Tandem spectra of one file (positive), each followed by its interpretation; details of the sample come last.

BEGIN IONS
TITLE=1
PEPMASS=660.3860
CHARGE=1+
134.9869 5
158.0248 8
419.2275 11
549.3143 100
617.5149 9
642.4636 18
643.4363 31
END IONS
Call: Ion formula C40H54NO7+; adduct and structure open. This scan alone may not settle the call. Much of the strong signal is not assigned to this ion. Eluted at 15.7 min.

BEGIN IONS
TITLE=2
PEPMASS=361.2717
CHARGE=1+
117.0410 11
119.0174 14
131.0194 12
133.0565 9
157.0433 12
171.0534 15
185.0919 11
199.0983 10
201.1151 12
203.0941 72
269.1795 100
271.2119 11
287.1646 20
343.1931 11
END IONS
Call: Tentative composition C23H37O3+. Much of the strong signal is not assigned to this ion. Eluted at 15.8 min.

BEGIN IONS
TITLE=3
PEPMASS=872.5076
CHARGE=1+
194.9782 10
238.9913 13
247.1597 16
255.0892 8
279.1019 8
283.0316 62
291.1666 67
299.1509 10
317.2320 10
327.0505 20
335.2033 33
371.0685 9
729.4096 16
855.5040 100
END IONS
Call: Tentative composition C48H74NO13+. This scan alone may not settle the call. Eluted at 15.8 min.

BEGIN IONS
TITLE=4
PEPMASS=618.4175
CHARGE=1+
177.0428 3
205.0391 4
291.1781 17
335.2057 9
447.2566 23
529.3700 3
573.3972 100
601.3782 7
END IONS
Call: Tentatively CCCCCCCCCc1ccc(OCCOCCOCCOCCOCCOCCOCCOCCC(=O)O)cc1 (C32H56O10, [M+NH4]+). This scan alone may not settle the call. Confidence 0.55. Eluted at 15.8 min.
Ranked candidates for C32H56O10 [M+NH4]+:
CCCCCCCCCc1ccc(OCCOCCOCCOCCOCCOCCOCCOCCC(=O)O)cc1, p=0.55
none of these, p=0.45
Annotated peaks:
573.3972 = C31H57O9+ loss of CH3NO
447.2566 = C22H39O9+
335.2057 = C16H31O7+
291.1781 = C14H27O6+

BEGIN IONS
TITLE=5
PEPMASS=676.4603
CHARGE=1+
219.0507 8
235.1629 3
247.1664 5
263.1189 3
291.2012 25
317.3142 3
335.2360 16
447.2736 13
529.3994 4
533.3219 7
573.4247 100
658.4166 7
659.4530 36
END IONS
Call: Ion formula C35H66NO11+; adduct and structure open. This scan alone may not settle the call. Eluted at 15.9 min.

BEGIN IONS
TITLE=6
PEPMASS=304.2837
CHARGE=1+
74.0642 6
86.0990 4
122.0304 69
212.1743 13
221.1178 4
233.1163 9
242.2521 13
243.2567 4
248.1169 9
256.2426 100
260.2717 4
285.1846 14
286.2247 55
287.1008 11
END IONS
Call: Tentative composition C17H38NO3+. This scan alone may not settle the call. Much of the strong signal is not assigned to this ion. Eluted at 16.0 min.

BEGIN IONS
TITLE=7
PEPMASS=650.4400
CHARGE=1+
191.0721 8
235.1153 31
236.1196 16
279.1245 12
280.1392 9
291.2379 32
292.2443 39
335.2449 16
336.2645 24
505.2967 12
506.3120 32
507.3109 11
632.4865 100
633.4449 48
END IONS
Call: Tentative composition C40H60NO6+. This scan alone may not settle the call. Eluted at 16.1 min.

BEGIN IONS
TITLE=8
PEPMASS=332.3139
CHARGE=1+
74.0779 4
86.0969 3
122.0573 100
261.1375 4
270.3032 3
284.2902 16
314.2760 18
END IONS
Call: Ion formula C19H42NO3+; adduct and structure open. This scan alone may not settle the call. Much of the strong signal is not assigned to this ion. Eluted at 16.2 min.

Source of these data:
Sample origin: Homo sapiens
MS platform: LTQ Orbitrap Velos
Preparation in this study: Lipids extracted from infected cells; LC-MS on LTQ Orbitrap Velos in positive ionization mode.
Dose: MOI 5
Method: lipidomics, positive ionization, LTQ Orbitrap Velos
Material: cells
Treatment: mock infection
Strain: 2B4
Time: 48 h post-infection
Title: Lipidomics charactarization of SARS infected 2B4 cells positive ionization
Tags: proteomics
